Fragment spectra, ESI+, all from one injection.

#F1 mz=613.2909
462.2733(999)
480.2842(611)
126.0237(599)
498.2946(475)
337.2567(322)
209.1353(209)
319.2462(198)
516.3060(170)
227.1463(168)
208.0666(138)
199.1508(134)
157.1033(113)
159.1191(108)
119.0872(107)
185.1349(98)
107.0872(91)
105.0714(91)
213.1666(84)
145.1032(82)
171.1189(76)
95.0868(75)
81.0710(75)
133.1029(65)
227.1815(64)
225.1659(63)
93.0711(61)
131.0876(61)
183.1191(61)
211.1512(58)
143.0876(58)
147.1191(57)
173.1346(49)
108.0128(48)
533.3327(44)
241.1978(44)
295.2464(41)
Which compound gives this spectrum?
Fragments with one fitting formula: 95.0868 C7H11+, 93.0711 C7H9+, 81.0710 C6H9+. Elutes at 5.0 min.

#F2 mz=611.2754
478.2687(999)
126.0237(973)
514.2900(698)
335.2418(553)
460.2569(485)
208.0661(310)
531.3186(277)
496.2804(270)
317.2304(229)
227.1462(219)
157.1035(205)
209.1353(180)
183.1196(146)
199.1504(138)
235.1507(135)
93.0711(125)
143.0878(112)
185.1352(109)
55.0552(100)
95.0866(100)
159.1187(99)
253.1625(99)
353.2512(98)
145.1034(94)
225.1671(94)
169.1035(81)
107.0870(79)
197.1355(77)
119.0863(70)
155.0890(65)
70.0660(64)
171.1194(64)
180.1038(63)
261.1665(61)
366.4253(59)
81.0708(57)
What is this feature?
Neutral losses: SO3 to 531.3186. Fragments with one fitting formula: 119.0863 C9H11+, 95.0866 C7H11+, 93.0711 C7H9+, 81.0708 C6H9+, 70.0660 C4H8N+, 55.0552 C4H7+. Elutes at 5.0 min.

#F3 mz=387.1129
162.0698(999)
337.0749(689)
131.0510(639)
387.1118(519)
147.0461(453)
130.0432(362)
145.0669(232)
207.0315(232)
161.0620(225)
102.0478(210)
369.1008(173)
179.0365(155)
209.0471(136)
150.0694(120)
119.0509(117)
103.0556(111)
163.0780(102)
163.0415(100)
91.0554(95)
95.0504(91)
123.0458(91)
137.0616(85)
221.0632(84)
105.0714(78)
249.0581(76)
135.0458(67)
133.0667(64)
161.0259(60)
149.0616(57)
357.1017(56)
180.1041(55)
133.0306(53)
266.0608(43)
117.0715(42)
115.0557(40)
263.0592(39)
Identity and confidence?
Neutral losses: H2O to 369.1008. Fragments with one fitting formula: 95.0504 C6H7O+, 91.0554 C7H7+. Elutes at 5.1 min.

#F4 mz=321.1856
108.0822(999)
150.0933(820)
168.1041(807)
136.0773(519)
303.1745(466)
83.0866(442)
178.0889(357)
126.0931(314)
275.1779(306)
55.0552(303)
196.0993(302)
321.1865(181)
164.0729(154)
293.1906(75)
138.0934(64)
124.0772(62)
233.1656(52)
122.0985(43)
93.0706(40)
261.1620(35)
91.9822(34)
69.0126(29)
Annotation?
Neutral losses: H2O to 303.1745, CH2O2 to 275.1779. Fragments with one fitting formula: 108.0822 C7H10N+, 83.0866 C6H11+, 55.0552 C4H7+. Elutes at 5.0 min.

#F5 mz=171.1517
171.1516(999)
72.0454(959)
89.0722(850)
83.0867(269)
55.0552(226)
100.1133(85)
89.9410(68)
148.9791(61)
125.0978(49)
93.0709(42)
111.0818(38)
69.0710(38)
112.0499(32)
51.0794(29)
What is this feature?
Fragments with one fitting formula: 100.1133 C6H14N+, 89.0722 C3H9N2O+, 83.0867 C6H11+, 72.0454 C3H6NO+, 55.0552 C4H7+. Elutes at 5.0 min.

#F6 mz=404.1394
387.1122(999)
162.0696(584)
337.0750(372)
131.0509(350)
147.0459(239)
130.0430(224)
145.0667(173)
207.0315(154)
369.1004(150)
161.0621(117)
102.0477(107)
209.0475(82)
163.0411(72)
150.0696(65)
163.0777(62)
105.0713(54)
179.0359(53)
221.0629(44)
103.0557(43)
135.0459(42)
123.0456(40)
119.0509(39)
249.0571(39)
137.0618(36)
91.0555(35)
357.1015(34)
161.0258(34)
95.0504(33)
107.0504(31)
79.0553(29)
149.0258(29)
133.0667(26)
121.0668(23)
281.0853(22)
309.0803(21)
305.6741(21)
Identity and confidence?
Neutral losses: NH3 to 387.1122, H2O + NH3 to 369.1004. Candidate ion formulas, none certain: C23H19FN3O3+ (100% of fragment height). Elutes at 5.1 min.

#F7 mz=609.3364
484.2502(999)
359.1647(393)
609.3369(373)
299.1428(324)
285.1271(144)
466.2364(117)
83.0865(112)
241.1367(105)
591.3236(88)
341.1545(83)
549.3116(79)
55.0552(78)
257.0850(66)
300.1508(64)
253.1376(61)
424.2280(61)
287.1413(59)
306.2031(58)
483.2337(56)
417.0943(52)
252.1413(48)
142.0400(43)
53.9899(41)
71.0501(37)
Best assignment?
Fragments with one fitting formula: 83.0865 C6H11+, 55.0552 C4H7+. Candidate ion formulas, none certain: C35H49N2O5S+ (97% of fragment height). Elutes at 5.1 min.

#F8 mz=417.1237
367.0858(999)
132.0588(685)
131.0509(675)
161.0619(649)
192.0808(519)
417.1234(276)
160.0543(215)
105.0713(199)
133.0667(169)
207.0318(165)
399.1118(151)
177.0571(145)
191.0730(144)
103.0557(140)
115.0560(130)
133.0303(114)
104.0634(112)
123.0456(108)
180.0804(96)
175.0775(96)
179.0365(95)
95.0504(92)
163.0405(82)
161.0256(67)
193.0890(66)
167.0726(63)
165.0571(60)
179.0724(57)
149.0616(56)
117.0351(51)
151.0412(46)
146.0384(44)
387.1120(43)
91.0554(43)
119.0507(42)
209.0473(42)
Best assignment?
Neutral losses: H2O to 399.1118. Fragments with one fitting formula: 95.0504 C6H7O+. Elutes at 5.1 min.

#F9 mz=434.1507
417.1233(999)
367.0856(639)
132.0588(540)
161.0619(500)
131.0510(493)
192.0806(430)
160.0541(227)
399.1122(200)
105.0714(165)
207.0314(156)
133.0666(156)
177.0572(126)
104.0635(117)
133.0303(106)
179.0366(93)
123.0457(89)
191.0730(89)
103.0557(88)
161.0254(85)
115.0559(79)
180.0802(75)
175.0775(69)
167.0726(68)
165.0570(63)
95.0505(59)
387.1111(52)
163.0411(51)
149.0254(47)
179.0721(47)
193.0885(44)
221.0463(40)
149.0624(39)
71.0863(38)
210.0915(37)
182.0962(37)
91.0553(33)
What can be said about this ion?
Neutral losses: NH3 to 417.1233, H2O + NH3 to 399.1122. Fragments with one fitting formula: 95.0505 C6H7O+. Elutes at 5.0 min.

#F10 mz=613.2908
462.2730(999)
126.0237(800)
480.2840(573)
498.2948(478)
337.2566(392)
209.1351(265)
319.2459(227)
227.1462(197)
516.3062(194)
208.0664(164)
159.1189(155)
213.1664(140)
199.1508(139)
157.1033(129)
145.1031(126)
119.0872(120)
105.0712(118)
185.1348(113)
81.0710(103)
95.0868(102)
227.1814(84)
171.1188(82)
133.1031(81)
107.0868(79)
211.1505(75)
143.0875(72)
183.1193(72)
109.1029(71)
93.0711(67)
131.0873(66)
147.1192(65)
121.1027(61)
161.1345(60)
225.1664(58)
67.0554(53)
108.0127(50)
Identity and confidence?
Fragments with one fitting formula: 107.0868 C8H11+, 95.0868 C7H11+, 93.0711 C7H9+, 81.0710 C6H9+, 67.0554 C5H7+. Elutes at 5.0 min.

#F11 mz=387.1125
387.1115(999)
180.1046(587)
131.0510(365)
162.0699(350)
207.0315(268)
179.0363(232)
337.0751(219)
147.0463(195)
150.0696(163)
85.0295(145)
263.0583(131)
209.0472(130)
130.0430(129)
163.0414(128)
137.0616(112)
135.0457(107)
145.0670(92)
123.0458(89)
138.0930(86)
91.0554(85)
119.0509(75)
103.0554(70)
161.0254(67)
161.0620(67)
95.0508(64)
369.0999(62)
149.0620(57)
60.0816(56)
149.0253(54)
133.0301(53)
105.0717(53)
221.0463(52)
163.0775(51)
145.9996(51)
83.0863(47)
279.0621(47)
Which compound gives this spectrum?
Neutral losses: H2O to 369.0999. Fragments with one fitting formula: 103.0554 C8H7+, 91.0554 C7H7+, 85.0295 C4H5O2+, 83.0863 C6H11+, 60.0816 C3H10N+. Commonly read as 85.0295 (the acylcarnitine marker), though other structures fit. Elutes at 5.0 min.

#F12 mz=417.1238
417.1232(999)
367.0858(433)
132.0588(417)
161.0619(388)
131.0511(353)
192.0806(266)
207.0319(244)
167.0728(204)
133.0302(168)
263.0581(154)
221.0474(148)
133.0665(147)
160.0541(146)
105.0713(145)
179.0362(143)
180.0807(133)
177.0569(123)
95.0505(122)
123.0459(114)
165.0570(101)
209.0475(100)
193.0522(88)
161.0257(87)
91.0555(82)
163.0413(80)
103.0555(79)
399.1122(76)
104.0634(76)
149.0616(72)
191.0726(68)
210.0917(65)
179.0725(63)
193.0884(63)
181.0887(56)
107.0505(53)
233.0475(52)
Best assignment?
Neutral losses: H2O to 399.1122. Fragments with one fitting formula: 103.0555 C8H7+, 95.0505 C6H7O+. Elutes at 5.0 min.

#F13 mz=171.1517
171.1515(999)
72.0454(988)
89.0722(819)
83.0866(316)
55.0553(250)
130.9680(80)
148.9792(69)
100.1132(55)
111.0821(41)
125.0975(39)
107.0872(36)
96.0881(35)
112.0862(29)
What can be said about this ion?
Fragments with one fitting formula: 100.1132 C6H14N+, 89.0722 C3H9N2O+, 83.0866 C6H11+, 72.0454 C3H6NO+, 55.0553 C4H7+. Elutes at 5.0 min.

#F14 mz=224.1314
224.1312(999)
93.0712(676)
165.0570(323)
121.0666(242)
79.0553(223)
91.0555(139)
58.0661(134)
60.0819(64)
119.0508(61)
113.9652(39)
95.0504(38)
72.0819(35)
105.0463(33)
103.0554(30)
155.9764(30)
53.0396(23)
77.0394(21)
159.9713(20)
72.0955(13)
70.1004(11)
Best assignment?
Neutral losses: C3H9N to 165.0570. Fragments with one fitting formula: 93.0712 C7H9+, 72.0819 C4H10N+, 60.0819 C3H10N+, 58.0661 C3H8N+. Elutes at 5.1 min.

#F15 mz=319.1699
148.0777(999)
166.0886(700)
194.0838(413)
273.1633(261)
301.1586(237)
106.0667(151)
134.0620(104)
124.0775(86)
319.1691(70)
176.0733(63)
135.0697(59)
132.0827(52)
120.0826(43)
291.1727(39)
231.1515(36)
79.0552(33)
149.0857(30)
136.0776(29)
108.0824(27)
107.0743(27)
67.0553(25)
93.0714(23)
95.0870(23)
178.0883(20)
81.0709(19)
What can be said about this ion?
Neutral losses: H2O to 301.1586, CH2O2 to 273.1633. Elutes at 5.0 min.

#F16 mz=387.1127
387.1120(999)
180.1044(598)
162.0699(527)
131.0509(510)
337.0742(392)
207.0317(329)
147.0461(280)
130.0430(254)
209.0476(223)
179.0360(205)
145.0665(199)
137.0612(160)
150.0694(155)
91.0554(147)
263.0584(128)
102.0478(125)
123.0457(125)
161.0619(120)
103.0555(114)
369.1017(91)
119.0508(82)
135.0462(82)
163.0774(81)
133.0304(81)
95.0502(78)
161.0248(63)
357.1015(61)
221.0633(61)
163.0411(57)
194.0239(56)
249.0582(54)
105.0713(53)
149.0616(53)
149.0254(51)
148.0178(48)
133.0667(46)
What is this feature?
Neutral losses: H2O to 369.1017, CH2O to 357.1015. Fragments with one fitting formula: 95.0502 C6H7O+, 91.0554 C7H7+. Commonly read as 91.0554 (benzyl or tropylium), though other structures fit. Elutes at 5.0 min.

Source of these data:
Source: Mus musculus
Mass spectrometer: Q Exactive
Data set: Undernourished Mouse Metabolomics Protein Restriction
